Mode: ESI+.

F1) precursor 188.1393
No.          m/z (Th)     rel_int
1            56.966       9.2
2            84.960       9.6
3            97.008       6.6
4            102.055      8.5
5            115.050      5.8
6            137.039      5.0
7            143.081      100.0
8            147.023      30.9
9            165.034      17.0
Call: Losses from the precursor: C2H7N to 143.081. Low-mass fragments fit 143.081 C6H11N2O2+, 115.050 C4H7N2O2+, 102.055 C4H8NO2+. Observed at 156 s.

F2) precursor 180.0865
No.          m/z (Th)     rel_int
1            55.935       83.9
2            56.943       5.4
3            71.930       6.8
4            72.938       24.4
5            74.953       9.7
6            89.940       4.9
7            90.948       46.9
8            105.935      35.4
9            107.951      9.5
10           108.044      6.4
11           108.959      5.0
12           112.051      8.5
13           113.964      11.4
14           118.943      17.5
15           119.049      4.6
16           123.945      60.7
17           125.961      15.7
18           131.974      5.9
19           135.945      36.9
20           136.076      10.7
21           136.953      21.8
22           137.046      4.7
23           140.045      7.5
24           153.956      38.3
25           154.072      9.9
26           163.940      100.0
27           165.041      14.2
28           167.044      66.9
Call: Ion formula C6H14NO5+; adduct and structure open. Another ion of the same compound would help confirm this. Much of the strong signal is not assigned to this ion. Observed at 222 s.

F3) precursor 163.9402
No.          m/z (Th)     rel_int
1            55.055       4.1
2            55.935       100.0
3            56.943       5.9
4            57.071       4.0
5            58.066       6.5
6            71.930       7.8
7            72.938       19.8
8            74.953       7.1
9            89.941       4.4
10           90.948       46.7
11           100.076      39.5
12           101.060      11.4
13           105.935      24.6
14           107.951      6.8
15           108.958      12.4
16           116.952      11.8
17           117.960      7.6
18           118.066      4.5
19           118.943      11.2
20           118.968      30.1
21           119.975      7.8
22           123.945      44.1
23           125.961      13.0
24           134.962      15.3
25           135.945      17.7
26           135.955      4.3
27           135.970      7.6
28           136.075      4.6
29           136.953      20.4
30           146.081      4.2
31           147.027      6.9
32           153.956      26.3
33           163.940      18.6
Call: Likely inorganic or metal-containing ion. Estimated probability 0.80. Observed at 176 s.

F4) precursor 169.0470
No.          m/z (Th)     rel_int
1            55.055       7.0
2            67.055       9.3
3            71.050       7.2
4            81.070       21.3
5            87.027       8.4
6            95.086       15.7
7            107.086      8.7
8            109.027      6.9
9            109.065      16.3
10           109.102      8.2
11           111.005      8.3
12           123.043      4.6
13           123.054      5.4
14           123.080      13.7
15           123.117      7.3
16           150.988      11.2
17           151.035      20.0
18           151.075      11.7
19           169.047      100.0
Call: Ion C6H10NaO4+, likely [M+Na]+ of C6H10O4; structure open. Observed at 230 s.

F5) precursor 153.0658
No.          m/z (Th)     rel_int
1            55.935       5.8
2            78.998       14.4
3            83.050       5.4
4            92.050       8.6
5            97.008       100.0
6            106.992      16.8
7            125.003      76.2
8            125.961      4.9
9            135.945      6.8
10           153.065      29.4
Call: Ion formula C7H9N2O2+; adduct and structure open. Much of the strong signal is not assigned to this ion. Observed at 161 s.

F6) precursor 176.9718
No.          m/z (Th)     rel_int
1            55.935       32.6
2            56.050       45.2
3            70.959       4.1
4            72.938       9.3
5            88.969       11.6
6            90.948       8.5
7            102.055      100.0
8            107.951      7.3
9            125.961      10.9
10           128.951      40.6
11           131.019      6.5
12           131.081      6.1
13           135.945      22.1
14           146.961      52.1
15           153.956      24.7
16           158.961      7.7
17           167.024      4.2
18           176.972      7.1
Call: Probably not a sample metabolite as such: iron adduct ion, FeC3H7NO4+. A better scan would help confirm this. Estimated probability 0.92. Observed at 179 s.

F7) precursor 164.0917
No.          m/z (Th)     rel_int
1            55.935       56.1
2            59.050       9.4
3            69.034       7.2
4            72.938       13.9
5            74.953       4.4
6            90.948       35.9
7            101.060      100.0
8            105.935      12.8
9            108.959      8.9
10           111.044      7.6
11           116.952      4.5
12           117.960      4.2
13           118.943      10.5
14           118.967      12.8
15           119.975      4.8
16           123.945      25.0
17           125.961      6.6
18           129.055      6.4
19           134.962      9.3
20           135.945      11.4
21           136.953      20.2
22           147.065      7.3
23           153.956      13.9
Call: Ion C6H14NO4+, likely [M+NH4]+ of C6H10O4; structure open. Much of the strong signal is not assigned to this ion. Observed at 231 s.

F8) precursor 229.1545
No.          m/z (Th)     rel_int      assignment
1            58.066       2.9          C3H8N+
2            59.074       0.9
3            60.082       4.5          C3H10N+
4            70.066       15.9         C4H8N+
5            114.055      2.3          C5H8NO2+
6            114.091      0.8          C6H12NO+
7            124.076      2.5          C7H10NO+
8            142.086      18.8         C7H12NO2+
9            170.081      1.2          C8H12NO3+
10           229.154      100.0        C11H21N2O3+ precursor
Call: [M]+ of C11H21N2O3; best candidate, uncertain: Tmap, CC(C(=O)N1CCCC1C(=O)[O-])[N+](C)(C)C. Class: Carboxylic acids and derivatives. Estimated probability 0.70. Observed at 154 s.
Structure candidates for C11H20N2O3 [M]+, most likely first: Tmap, CC(C(=O)N1CCCC1C(=O)[O-])[N+](C)(C)C 0.70; other 0.30

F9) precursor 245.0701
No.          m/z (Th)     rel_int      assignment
1            59.032       12.6
2            60.045       4.7          C2H6NO+
3            61.011       9.5          C2H5S+
4            70.029       20.7         C3H4NO+
5            71.991       5.5          C2H2NS+
6            73.047       7.6
7            75.027       13.4         C3H7S+
8            77.042       29.2         C3H9S+
9            79.021       5.9          C2H7OS+
10           88.040       9.4          C3H6NO2+
11           91.058       35.1         C4H11S+
12           93.037       30.3         C3H9OS+
13           99.001       6.9          C3H3N2S+
14           105.073      11.2         C5H13S+
15           116.028      20.4         C3H6N3S+
16           119.088      4.8
17           125.004      5.7
18           126.012      100.0        C4H4N3S+
19           133.104      4.6
20           144.022      89.6         C4H6N3OS+
21           147.120      4.1
22           198.033      20.9         C7H8N3O2S+
23           227.059      25.4         C8H11N4O2S+
24           245.070      44.1         C8H13N4O3S+ precursor
Call: Ion C8H13N4O3S+, likely [M+H]+ of C8H12N4O3S; structure open. Estimated probability 0.81. Observed at 162 s.
Structure candidates for C8H12N4O3S [M+H]+, most likely first: CON=C(C(=O)NCCO)c1csc(N)n1 0.15; other 0.85

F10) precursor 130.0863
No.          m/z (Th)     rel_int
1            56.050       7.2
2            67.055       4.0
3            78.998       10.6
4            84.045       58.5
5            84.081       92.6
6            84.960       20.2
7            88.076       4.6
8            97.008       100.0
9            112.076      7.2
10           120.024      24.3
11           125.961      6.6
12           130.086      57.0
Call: Ion formula C6H12NO2+; adduct and structure open. Observed at 252 s.

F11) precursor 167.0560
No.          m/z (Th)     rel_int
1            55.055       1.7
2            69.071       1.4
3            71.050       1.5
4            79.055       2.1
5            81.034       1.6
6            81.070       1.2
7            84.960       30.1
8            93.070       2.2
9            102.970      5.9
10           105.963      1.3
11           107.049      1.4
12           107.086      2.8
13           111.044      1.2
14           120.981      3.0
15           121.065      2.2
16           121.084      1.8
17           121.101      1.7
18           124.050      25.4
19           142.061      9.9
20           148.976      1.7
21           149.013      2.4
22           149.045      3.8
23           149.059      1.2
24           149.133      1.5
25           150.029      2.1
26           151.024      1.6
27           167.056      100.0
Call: Ion C6H7N4O2+, likely [M+H]+ of C6H6N4O2; structure open. Observed at 264 s.

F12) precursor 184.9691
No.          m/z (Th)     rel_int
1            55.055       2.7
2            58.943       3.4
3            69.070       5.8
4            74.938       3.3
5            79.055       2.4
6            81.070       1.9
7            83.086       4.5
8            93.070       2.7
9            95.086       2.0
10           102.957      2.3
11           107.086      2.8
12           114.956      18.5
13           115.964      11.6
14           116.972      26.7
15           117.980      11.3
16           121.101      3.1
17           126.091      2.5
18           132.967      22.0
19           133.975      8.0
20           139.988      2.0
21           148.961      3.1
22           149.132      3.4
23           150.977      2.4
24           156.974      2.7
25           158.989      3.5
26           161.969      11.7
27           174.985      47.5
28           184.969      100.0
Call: Likely inorganic or metal-containing ion. Estimated probability 0.80. Observed at 272 s.

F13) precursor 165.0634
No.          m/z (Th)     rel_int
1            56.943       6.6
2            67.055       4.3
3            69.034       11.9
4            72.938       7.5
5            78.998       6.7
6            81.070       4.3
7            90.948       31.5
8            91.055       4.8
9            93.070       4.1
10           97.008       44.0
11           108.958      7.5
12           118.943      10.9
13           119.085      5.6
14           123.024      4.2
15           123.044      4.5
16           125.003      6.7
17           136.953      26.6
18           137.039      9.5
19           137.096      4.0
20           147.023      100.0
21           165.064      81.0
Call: Ion formula C6H10N2NaO2+; adduct and structure open. Another ion of the same compound would help confirm this. Much of the strong signal is not assigned to this ion. Observed at 156 s.

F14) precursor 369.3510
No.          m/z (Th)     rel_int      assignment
1            55.055       5.8          C4H7+
2            57.071       5.9          C4H9+
3            67.055       9.4          C5H7+
4            69.071       7.7          C5H9+
5            71.086       3.9          C5H11+
6            79.055       3.4          C6H7+
7            81.070       16.3         C6H9+
8            83.086       7.9          C6H11+
9            91.055       3.2          C7H7+
10           93.070       8.2          C7H9+
11           95.086       19.3         C7H11+
12           97.102       4.6          C7H13+
13           105.070      8.6          C8H9+
14           107.086      7.8          C8H11+
15           109.101      16.6         C8H13+
16           111.117      2.9          C8H15+
17           119.086      8.9          C9H11+
18           121.101      7.1          C9H13+
19           123.117      6.1          C9H15+
20           133.101      6.8          C10H13+
21           135.117      13.2         C10H15+
22           145.101      2.3          C11H13+
23           147.117      22.3         C11H15+
24           149.133      5.2          C11H17+
25           159.117      2.2          C12H15+
26           161.132      16.9         C12H17+
27           175.148      6.1          C13H19+
28           187.148      1.9          C14H19+
29           189.163      3.1          C14H21+
30           201.163      2.4          C15H21+
31           203.179      2.2          C15H23+
32           215.179      3.7          C16H23+
33           233.226      2.1          C17H29+
34           243.212      3.0          C18H27+
35           259.242      2.8          C19H31+
36           369.351      100.0        C27H45+ precursor
Call: Tentatively 5-beta-cholestan-3-beta,6-beta-diol, CC(C)CCCC(C)C1CCC2C3CC(O)C4CC(O)CCC4(C)C3CCC12C or a related isomer (C27H48O2, [M+H-2H2O]+). Class: Steroids and steroid derivatives. Estimated probability 0.67. Observed at 229 s.
Structure candidates, most likely first: Cholesterol, CC(C)CCCC(C)C1CCC2C3CC=C4CC(O)CCC4(C)C3CCC12C as [M+H-H2O]+ 0.30; 5-beta-cholestan-3-beta,6-beta-diol, CC(C)CCCC(C)C1CCC2C3CC(O)C4CC(O)CCC4(C)C3CCC12C as [M+H-2H2O]+ 0.05; other 0.65

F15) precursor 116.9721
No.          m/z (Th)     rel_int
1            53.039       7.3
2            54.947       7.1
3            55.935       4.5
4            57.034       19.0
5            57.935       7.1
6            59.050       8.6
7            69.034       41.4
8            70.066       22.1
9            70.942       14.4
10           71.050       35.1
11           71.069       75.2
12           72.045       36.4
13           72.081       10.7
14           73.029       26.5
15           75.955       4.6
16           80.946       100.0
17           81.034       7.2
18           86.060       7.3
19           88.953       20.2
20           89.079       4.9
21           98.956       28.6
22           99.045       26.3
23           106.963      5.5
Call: Not annotated. Observed at 257 s.

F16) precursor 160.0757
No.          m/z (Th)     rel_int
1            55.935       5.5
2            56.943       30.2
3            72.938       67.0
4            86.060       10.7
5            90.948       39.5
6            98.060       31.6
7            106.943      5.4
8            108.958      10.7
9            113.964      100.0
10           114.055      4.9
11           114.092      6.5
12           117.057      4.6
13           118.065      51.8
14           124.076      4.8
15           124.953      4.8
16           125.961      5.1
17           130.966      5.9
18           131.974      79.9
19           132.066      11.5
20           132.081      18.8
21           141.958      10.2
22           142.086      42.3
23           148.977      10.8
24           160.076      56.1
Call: Ion formula probably C10H10NO+. This spectrum alone may not be enough to confirm it. Much of the strong signal is not assigned to this ion. Observed at 185 s.

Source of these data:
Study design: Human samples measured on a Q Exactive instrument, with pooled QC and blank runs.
Method: Q Exactive
Run type: pooled QC
Title: data grenoble-08-06-2020-blabla
Tags: chu
Repository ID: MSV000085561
